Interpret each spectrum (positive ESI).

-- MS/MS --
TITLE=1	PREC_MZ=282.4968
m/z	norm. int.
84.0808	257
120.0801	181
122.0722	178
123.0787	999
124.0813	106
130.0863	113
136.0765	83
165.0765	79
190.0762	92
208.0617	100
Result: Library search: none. No confident formula. Observed at 2.9 min.

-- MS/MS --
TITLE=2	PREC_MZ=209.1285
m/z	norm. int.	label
149.1074	999	C9H13N2+ (loss of C2H4O2)
150.1113	93
163.1240	42
174.9839	30
191.1181	188	C11H15N2O+ (loss of H2O)
209.1294	102	C11H17N2O2+ (precursor)
Result: Ion formula probably C11H17N2O2+. The call may need more than this one scan. Estimated probability 0.84. Observed at 3.0 min.

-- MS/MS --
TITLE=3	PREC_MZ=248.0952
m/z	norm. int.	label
79.0549	196	C6H7+ (loss of C4H11NO4S)
83.0497	166	C5H7O+ (loss of C5H11NO3S)
107.0499	999	C7H7O+ (loss of C3H11NO3S)
108.0517	76
109.0650	50	C7H9O+ (loss of C3H9NO3S)
110.0729	53
111.0446	151	C6H7O2+ (loss of C4H11NO2S)
125.0588	91	C7H9O2+ (loss of C3H9NO2S)
135.0449	239	C8H7O2+ (loss of C2H11NO2S)
153.0547	122	C8H9O3+ (loss of C2H9NOS)
Result: Ion formula probably C10H18NO4S+. Estimated probability 0.77. Observed at 3.0 min.

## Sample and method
Organism or sample type: Mus musculus
Mass spectrometer: maXis
Study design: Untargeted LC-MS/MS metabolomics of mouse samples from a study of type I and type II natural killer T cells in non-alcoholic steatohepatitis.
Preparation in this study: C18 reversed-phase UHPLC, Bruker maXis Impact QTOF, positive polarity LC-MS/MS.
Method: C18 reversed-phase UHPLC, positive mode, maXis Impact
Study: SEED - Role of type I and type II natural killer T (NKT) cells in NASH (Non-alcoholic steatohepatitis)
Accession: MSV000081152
